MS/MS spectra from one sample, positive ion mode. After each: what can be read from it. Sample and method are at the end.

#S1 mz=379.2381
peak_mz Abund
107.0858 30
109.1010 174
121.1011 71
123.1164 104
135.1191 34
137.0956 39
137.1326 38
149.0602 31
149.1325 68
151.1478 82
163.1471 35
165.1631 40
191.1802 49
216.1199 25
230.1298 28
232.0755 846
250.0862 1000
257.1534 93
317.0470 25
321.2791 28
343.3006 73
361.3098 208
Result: [M+NH4]+ of C24H27NO2, probably Octocrylene, CCCCC(CC)COC(=O)C(C#N)=C(c1ccccc1)c1ccccc1. (p = 0.72). Eluted at 19.8 min.
Peak assignments: 109.1010: C8H13+; 121.1011: C9H13+; 123.1164: C9H15+; 149.1325: C11H17+; 151.1478: C11H19+; 191.1802: C14H23+; 250.0862: C16H12NO2+; 257.1534: C17H21O2+
Candidates for C24H27NO2 [M+NH4]+, with the chance of each: Octocrylene, CCCCC(CC)COC(=O)C(C#N)=C(c1ccccc1)c1ccccc1 72%; octan-2-yl 2-cyano-3,3-diphenylprop-2-enoate, CCCCCCC(C)OC(=O)C(C#N)=C(c1ccccc1)c1ccccc1 14%; octyl 2-cyano-3,3-diphenylprop-2-enoate, CCCCCCCCOC(=O)C(C#N)=C(c1ccccc1)c1ccccc1 3%; none of these 11%

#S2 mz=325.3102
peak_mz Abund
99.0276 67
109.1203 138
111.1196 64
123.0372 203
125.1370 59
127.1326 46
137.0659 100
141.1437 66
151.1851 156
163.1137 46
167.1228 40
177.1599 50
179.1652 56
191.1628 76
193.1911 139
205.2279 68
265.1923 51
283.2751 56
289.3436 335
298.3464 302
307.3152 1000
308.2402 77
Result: Ion formula C21H41O2+; adduct and structure open. A better scan would help confirm this. Some main peaks are unassigned, so the spectrum may be mixed. Eluted at 21.8 min.

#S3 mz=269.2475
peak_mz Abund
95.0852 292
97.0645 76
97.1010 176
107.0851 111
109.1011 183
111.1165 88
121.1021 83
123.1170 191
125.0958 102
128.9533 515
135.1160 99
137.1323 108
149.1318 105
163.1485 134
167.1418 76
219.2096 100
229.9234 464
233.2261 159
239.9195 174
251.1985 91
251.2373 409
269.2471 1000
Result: Likely formula C17H32O2 ([M+H]+, ion C17H33O2+). (p = 0.73). Eluted at 20.9 min.
Peak assignments: 95.0852: C7H11+; 97.0645: C6H9O+; 97.1010: C7H13+; 107.0851: C8H11+; 109.1011: C8H13+; 111.1165: C8H15+; 121.1021: C9H13+; 123.1170: C9H15+; 125.0958: C8H13O+; 135.1160: C10H15+; 137.1323: C10H17+; 219.2096: C16H27+ loss of CH6O2; 233.2261: C17H29+ loss of 2 H2O; 251.2373: C17H31O+ loss of H2O; 269.2471: C17H33O2+ (precursor)

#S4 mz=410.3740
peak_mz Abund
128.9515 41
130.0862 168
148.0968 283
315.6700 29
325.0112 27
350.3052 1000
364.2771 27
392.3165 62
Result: Low-mass fragments fit 148.0968 C6H14NO3+, 130.0862 C6H12NO2+. Eluted at 20.7 min.

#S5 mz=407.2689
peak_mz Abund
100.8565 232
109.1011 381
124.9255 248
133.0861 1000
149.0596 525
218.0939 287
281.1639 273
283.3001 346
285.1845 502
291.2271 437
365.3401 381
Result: Low-mass fragments fit 133.0861 C6H13O3+, 109.1011 C8H13+. Commonly read as 133.0861 (polyethylene glycol unit), though other structures fit. Eluted at 20.0 min.

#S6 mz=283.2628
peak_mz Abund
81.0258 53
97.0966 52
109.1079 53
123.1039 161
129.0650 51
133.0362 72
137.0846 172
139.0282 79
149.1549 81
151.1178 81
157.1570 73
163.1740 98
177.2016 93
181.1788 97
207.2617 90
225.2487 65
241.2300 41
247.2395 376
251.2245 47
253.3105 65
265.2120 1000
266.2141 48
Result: Ion formula probably C18H35O2+. Some main peaks are unassigned, so the spectrum may be mixed. Eluted at 20.1 min.

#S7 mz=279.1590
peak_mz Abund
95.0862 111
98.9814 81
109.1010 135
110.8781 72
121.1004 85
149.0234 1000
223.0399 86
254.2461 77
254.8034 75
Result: Likely formula C16H22O4 ([M+H]+, ion C16H23O4+). Likely class: Benzene and substituted derivatives. (p = 0.95). Eluted at 21.7 min.
Peak assignments: 95.0862: C7H11+; 109.1010: C8H13+; 121.1004: C9H13+; 149.0234: C8H5O3+
Candidates for C16H22O4 [M+H]+, with the chance of each: Dibutyl phthalate, CCCCOC(=O)c1ccccc1C(=O)OCCCC 30%; Diisobutyl phthalate, CC(C)COC(=O)c1ccccc1C(=O)OCC(C)C 7%; MEHP, CCCCC(CC)COC(=O)c1ccccc1C(=O)O 5%; none of these 58%

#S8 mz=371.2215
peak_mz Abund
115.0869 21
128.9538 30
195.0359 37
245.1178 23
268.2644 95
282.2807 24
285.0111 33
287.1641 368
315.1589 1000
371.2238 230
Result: Ion formula probably C23H31O4+. A better scan would help confirm this. (p = 0.79). Eluted at 20.6 min.
Peak assignments: 287.1641: C18H23O3+ loss of C5H8O; 315.1589: C19H23O4+ loss of C4H8; 371.2238: C23H31O4+ (precursor)

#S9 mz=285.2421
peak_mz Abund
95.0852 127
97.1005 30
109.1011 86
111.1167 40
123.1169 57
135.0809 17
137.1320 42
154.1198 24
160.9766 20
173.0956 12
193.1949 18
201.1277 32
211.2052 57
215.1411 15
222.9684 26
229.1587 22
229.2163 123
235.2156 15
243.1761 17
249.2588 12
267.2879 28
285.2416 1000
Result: A weak lead: MG 14:0, C17H34O4, [M+H-H2O]+. (p = 0.58). Eluted at 19.7 min.
Peak assignments: 95.0852: C7H11+; 97.1005: C7H13+; 109.1011: C8H13+; 111.1167: C8H15+; 123.1169: C9H15+; 135.0809: C9H11O+; 137.1320: C10H17+; 193.1949: C14H25+ loss of C3H8O3; 211.2052: C14H27O+ loss of C3H6O2; 229.2163: C14H29O2+ loss of C3H4O; 285.2416: C17H33O3+ (precursor)

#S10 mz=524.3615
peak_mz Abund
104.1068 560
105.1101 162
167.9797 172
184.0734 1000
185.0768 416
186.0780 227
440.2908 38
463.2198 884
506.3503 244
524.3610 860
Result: Ion formula probably C26H53NO7P+. What was isolated is the M+2 isotope of that ion. Eluted at 20.5 min.

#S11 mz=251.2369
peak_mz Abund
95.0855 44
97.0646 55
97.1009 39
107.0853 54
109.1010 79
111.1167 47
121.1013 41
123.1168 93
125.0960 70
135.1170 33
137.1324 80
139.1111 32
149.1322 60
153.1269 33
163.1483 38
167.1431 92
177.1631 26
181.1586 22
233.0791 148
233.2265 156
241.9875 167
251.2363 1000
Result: Ion formula C17H31O+; adduct and structure open. (p = 0.99). Eluted at 20.9 min.
Peak assignments: 95.0855: C7H11+; 97.0646: C6H9O+; 97.1009: C7H13+; 107.0853: C8H11+; 109.1010: C8H13+; 111.1167: C8H15+; 121.1013: C9H13+; 123.1168: C9H15+; 125.0960: C8H13O+; 135.1170: C10H15+; 137.1324: C10H17+; 139.1111: C9H15O+; 149.1322: C11H17+; 153.1269: C10H17O+ loss of C7H14; 163.1483: C12H19+ loss of C5H12O; 167.1431: C11H19O+ loss of C6H12; 177.1631: C13H21+ loss of C4H10O; 181.1586: C12H21O+ loss of C5H10; 233.2265: C17H29+ loss of H2O; 251.2363: C17H31O+ (precursor)

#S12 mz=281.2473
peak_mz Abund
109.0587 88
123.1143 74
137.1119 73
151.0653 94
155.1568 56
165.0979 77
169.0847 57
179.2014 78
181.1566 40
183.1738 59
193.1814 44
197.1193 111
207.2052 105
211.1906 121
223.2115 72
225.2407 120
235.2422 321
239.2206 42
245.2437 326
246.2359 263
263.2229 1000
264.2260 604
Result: Ion formula probably C18H33O2+. Some main peaks are unassigned, so the spectrum may be mixed. Eluted at 21.0 min.

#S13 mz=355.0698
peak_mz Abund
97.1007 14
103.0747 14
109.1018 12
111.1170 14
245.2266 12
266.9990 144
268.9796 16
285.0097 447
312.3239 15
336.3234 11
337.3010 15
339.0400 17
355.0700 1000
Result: Reads as siloxane background ion. (p = 0.95). Eluted at 21.5 min.

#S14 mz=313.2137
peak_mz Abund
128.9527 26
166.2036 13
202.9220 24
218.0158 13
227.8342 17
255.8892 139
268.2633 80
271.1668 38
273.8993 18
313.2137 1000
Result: Ion formula C19H30NaO2+; adduct and structure open. Another ion of the same compound would help confirm this. Eluted at 21.2 min.

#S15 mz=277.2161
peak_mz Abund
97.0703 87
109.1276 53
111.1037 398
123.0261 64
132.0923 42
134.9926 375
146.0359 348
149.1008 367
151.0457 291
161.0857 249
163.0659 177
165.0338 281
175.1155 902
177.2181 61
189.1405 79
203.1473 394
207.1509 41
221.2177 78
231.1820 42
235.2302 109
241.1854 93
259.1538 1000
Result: Ion formula C18H29O2+; adduct and structure open. A better scan would help confirm this. Some main peaks are unassigned, so the spectrum may be mixed. Eluted at 21.7 min.

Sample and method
Species: Homo sapiens
Instrument: LTQ Orbitrap Velos
Time: 36 h
Material: primary lung fibroblasts
Method: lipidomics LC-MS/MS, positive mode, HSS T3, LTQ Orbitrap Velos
Treatment: mock infection (no virus)
Data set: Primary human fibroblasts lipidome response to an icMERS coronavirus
